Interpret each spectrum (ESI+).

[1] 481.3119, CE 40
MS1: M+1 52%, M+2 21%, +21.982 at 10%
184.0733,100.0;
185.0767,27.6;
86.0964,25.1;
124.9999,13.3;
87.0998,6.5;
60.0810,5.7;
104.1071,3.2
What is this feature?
By mass alone: 86.0964 C5H12N+, 60.0810 C3H10N+. No formula scored well. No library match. It comes off at 599 s.

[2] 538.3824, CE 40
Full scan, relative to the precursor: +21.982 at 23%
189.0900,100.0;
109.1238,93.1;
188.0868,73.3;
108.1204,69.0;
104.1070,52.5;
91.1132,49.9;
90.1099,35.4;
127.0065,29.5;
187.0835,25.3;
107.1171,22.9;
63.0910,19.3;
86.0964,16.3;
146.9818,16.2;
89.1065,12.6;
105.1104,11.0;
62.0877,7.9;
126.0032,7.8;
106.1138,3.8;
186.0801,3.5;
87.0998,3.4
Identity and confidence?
By mass alone: 104.1070 C5H14NO+, 86.0964 C5H12N+. Possible markers: 104.1070 (choline), 86.0964 (leucine or isoleucine immonium). No formula scored well. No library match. It comes off at 599 s.

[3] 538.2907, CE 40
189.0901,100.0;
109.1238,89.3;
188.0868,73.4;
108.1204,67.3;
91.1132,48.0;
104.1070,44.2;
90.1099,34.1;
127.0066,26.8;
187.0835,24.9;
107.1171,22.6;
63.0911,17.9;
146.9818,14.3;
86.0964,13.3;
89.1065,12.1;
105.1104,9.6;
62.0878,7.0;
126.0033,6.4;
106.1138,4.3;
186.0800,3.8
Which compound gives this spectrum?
By mass alone: 104.1070 C5H14NO+, 86.0964 C5H12N+. Possible markers: 104.1070 (choline). No formula scored well. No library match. The spectrum may be mixed. It comes off at 600 s.

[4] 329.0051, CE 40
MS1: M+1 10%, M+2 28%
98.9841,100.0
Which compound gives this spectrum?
Tentatively Tris(2-chloropropyl) phosphate, CC(Cl)COP(=O)(OCC(C)Cl)OCC(C)Cl or a related isomer (C9H18Cl3O4P, [M+H]+). Class: Organic phosphoric acids and derivatives. What was isolated is the M+2 isotope of that ion. Confidence 0.52. It comes off at 599 s.

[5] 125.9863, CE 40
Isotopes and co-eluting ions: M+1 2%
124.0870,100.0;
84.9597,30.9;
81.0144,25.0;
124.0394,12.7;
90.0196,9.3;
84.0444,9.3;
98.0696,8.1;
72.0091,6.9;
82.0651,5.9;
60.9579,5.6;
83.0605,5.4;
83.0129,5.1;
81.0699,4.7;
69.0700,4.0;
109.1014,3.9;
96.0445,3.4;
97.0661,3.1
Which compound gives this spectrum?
No formula scored well. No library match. It comes off at 598 s.

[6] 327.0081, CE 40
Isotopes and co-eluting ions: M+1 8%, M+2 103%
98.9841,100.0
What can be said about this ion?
Tentatively Tris(2-chloropropyl) phosphate, CC(Cl)COP(=O)(OCC(C)Cl)OCC(C)Cl or a related isomer (C9H18Cl3O4P, [M+H]+). Class: Organic phosphoric acids and derivatives. Confidence 0.56. It comes off at 599 s.
Structure candidates for C9H18Cl3O4P [M+H]+, most likely first: Tris(2-chloropropyl) phosphate, CC(Cl)COP(=O)(OCC(C)Cl)OCC(C)Cl (0.42); Tris(1-chloro-2-propyl)phosphate, CC(CCl)OP(=O)(OC(C)CCl)OC(C)CCl (0.06); not listed (0.52)

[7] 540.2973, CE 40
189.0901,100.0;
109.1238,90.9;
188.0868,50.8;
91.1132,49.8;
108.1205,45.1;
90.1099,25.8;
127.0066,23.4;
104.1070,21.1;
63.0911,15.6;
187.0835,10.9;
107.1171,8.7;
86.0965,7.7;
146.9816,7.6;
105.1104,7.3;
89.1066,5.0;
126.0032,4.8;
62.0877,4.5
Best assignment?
By mass alone: 104.1070 C5H14NO+, 86.0965 C5H12N+. Possible markers: 104.1070 (choline). No formula scored well. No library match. The spectrum may be mixed. It comes off at 600 s.

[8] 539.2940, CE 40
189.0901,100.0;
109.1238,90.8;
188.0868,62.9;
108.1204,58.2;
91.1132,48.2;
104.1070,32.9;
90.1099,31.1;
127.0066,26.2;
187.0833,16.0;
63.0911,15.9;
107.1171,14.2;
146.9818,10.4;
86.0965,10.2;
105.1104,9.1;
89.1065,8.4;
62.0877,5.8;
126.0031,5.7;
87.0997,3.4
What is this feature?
By mass alone: 104.1070 C5H14NO+, 86.0965 C5H12N+. Possible markers: 104.1070 (choline). No formula scored well. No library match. The spectrum may be mixed. It comes off at 600 s.

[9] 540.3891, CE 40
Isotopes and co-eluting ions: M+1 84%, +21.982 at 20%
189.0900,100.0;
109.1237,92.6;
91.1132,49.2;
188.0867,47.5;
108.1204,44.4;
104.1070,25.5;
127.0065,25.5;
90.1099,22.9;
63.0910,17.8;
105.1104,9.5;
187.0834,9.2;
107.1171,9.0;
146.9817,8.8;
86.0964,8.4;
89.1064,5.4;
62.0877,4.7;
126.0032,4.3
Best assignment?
By mass alone: 104.1070 C5H14NO+, 86.0964 C5H12N+. Possible markers: 104.1070 (choline). No formula scored well. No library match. It comes off at 599 s.

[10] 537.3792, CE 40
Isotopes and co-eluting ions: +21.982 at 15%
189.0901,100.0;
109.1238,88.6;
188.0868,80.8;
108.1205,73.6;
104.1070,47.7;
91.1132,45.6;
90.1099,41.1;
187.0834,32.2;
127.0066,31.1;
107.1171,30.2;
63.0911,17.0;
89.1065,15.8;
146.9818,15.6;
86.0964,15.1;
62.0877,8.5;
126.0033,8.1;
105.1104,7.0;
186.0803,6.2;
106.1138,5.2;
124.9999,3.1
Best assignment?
By mass alone: 104.1070 C5H14NO+, 86.0964 C5H12N+. Possible markers: 104.1070 (choline), 86.0964 (leucine or isoleucine immonium). No formula scored well. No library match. It comes off at 600 s.

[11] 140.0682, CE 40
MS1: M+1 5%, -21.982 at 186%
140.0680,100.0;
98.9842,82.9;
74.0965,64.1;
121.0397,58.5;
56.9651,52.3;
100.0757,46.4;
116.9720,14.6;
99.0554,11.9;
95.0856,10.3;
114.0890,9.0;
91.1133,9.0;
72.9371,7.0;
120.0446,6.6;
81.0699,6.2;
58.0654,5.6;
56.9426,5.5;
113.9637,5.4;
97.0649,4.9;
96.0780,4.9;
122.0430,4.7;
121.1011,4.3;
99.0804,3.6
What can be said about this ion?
Tentative composition C5H11NNaO2+. This spectrum alone may not be enough to confirm it. Some main peaks are unassigned, so the spectrum may be mixed. It comes off at 599 s.

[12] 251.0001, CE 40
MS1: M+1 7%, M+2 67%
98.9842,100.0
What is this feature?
Likely Bis-(1-chloro-2-propyl) phosphate, CC(CCl)OP(=O)(O)OC(C)CCl (C6H13Cl2O4P, [M+H]+). Confidence 0.71. It comes off at 600 s.
Structure candidates for C6H13Cl2O4P [M+H]+, most likely first: Bis-(1-chloro-2-propyl) phosphate, CC(CCl)OP(=O)(O)OC(C)CCl (0.71); not listed (0.29)

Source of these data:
Organism or sample type: Caenorhabditis elegans
This injection: treatment: heat shock; method: positive mode; extract: Unfractionated
Title: Heatshock response of C. elegans using IROA (II)
